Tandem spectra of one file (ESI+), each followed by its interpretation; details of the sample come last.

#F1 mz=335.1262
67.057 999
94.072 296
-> Composition C19H20NaO4+; not identified further. This ion alone may not settle the call. Observed at 8.2 min.

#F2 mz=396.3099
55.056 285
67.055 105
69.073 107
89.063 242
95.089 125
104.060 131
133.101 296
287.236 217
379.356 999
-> Best ion formula, uncertain: C23H42NO4+. Observed at 8.2 min.

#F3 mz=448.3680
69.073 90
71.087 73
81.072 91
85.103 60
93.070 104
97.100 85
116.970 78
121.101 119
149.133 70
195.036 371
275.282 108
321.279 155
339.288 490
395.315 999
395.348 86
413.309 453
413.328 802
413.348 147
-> By mass alone: 149.133 C11H17+, 121.101 C9H13+, 97.100 C7H13+, 93.070 C7H9+. No formula scored well. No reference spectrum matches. Observed at 8.2 min.

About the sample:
Instrument: TripleTOF 5600
Run type: pooled QC
Method: positive mode, TripleTOF 5600
Dataset: Nitrogen deposition soil samples
Tags: untargeted soil metabolomics
Accession: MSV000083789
